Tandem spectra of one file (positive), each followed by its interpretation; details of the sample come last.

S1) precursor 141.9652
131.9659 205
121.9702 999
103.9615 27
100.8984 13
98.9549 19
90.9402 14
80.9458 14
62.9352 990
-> Likely inorganic or metal-containing ion. Eluted at 8.5 min.

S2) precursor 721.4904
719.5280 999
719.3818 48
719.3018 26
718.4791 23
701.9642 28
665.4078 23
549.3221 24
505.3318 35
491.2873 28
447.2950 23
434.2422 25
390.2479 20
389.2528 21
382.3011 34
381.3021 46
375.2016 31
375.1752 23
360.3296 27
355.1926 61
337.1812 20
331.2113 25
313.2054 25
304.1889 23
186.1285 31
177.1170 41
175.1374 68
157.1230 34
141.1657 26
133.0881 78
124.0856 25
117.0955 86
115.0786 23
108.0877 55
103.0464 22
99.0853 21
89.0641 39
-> Best ion formula, uncertain: C39H70NaO10+. This spectrum alone may not be enough to confirm it. Eluted at 8.7 min.

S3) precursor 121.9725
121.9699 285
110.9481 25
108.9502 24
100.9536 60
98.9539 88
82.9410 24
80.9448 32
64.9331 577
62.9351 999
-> Likely inorganic or metal-containing ion. Eluted at 9.2 min.

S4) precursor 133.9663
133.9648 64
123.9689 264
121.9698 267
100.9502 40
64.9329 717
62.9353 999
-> Likely inorganic or metal-containing ion. Eluted at 9.4 min.

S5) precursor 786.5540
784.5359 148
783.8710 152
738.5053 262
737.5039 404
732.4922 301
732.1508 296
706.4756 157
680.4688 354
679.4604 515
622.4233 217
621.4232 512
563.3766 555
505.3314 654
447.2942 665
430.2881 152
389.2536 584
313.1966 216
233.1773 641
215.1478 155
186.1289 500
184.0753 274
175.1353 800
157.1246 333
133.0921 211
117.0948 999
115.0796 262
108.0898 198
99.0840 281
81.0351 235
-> Not annotated. Eluted at 9.5 min.

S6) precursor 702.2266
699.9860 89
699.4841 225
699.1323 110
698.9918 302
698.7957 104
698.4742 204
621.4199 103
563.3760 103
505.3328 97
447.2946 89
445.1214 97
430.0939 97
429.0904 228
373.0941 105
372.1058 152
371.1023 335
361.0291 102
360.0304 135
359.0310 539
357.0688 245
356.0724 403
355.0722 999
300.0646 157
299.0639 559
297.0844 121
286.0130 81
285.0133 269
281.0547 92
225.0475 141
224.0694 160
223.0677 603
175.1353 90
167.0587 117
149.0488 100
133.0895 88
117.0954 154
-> Likely siloxane background ion. Eluted at 9.6 min.

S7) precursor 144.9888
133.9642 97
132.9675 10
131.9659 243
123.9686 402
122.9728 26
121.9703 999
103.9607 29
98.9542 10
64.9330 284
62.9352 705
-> Likely inorganic or metal-containing ion. Eluted at 9.7 min.

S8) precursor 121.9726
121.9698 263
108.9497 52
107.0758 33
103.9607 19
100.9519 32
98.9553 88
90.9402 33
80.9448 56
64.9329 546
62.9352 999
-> Likely inorganic or metal-containing ion. Eluted at 9.7 min.

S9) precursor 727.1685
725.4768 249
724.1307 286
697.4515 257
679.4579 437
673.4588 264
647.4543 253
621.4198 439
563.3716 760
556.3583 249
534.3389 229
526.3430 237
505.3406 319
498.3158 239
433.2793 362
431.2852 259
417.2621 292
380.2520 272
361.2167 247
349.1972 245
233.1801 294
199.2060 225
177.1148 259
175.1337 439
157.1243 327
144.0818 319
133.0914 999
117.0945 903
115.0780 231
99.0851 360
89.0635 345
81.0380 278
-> Unassigned. Eluted at 10.0 min.

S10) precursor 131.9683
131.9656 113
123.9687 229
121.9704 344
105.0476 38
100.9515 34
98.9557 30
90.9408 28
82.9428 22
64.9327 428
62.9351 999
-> Likely inorganic or metal-containing ion. Eluted at 10.0 min.

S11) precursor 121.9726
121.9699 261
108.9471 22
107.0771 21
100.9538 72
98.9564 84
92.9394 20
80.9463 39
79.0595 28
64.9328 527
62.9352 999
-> Likely inorganic or metal-containing ion. Eluted at 10.3 min.

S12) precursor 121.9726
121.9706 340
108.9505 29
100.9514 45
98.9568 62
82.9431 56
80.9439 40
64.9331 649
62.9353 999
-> Likely inorganic or metal-containing ion. Eluted at 10.8 min.

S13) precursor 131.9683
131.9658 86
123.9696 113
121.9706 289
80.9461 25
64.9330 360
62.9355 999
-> Likely inorganic or metal-containing ion. Eluted at 11.1 min.

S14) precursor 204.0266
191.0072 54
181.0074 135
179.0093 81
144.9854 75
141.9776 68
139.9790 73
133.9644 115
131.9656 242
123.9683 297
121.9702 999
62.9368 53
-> Likely inorganic or metal-containing ion. Eluted at 11.3 min.

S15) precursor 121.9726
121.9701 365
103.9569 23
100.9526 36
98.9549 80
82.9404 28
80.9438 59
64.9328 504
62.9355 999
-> Likely inorganic or metal-containing ion. Eluted at 11.4 min.

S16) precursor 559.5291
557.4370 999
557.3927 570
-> Likely inorganic or metal-containing ion. This scan alone may not settle the call. Eluted at 11.6 min.

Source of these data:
Acquired on: impact
Method: LC-MS C18 positive ESI, maXis Impact
Run type: pooled QC
Keywords: Chagas, fecal, Trypanosoma cruzi
